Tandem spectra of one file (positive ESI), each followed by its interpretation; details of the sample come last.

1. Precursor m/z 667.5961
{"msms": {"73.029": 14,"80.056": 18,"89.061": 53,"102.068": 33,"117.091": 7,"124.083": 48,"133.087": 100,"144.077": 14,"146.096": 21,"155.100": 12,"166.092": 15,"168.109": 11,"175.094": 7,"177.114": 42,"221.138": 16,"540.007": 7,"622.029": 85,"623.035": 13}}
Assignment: By mass alone: 89.061 C4H9O2+, 73.029 C3H5O2+. Often a marker: 89.061 (polyethylene glycol unit); isomers are possible. Eluted at 5.4 min.

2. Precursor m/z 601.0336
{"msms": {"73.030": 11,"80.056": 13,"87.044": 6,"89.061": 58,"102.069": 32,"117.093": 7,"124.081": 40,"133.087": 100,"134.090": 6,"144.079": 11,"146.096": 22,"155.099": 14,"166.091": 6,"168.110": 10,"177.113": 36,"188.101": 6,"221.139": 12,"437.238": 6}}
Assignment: By mass alone: 117.093 C6H13O2+, 89.061 C4H9O2+, 87.044 C4H7O2+, 73.030 C3H5O2+. Often a marker: 89.061 (polyethylene glycol unit); isomers are possible. Eluted at 5.5 min.

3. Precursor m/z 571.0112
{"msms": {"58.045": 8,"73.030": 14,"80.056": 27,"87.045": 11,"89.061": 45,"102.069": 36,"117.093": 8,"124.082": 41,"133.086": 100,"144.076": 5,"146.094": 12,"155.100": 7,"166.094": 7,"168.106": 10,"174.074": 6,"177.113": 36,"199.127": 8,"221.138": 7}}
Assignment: By mass alone: 117.093 C6H13O2+, 89.061 C4H9O2+, 87.045 C4H7O2+, 73.030 C3H5O2+. Often a marker: 89.061 (polyethylene glycol unit); isomers are possible. Eluted at 5.4 min.

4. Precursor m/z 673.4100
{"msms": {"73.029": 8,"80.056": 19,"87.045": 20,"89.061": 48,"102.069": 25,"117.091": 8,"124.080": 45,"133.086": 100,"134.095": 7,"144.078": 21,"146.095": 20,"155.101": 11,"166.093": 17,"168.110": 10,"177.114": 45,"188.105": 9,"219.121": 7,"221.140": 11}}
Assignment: By mass alone: 89.061 C4H9O2+, 87.045 C4H7O2+, 73.029 C3H5O2+. Often a marker: 89.061 (polyethylene glycol unit); isomers are possible. Eluted at 5.4 min.

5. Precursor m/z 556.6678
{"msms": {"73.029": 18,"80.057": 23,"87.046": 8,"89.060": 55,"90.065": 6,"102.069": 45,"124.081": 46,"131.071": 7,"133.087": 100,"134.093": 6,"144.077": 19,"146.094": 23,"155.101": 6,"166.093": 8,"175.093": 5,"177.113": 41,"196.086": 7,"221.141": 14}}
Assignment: By mass alone: 144.077 C5H10N3O2+, 89.060 C4H9O2+, 73.029 C3H5O2+. Often a marker: 89.060 (polyethylene glycol unit); isomers are possible. Eluted at 5.4 min.

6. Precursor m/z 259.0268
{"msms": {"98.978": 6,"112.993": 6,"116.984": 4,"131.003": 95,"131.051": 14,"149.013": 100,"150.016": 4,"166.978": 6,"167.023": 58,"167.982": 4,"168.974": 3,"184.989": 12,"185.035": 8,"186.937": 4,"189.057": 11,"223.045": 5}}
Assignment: Reads as metal adduct ion. (p = 0.82). Eluted at 13.4 min.

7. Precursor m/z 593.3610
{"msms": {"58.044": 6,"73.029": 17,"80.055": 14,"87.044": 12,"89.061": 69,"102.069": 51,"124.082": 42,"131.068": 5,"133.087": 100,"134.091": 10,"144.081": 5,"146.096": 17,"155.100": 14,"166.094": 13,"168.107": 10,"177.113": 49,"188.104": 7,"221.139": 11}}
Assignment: By mass alone: 89.061 C4H9O2+, 87.044 C4H7O2+, 73.029 C3H5O2+. Often a marker: 89.061 (polyethylene glycol unit); isomers are possible. Eluted at 5.5 min.

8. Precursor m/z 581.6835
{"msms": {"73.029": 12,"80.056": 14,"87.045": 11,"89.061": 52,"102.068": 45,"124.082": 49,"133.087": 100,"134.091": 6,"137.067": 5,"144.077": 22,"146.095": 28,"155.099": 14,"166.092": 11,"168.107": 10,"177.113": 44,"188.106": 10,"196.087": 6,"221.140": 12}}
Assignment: By mass alone: 89.061 C4H9O2+, 87.045 C4H7O2+, 73.029 C3H5O2+. Often a marker: 89.061 (polyethylene glycol unit); isomers are possible. Eluted at 5.4 min.

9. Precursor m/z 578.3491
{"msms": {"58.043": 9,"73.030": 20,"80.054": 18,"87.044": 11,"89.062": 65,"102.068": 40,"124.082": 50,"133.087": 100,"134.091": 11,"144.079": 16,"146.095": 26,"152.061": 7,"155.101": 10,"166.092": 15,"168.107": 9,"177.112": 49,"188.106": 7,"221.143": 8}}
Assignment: By mass alone: 87.044 C4H7O2+, 73.030 C3H5O2+. Eluted at 5.5 min.

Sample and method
Source given for the study: food metagenome
Acquired on: maXis
Material: Marmalade_all_flavors
Method: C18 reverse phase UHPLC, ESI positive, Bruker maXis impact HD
Extract: ethanol-water (19:1)
Setting: solid material, frozen
Food category: food_source_plant
Study: GFOP - Food - Beverage - Data set 1
Tags: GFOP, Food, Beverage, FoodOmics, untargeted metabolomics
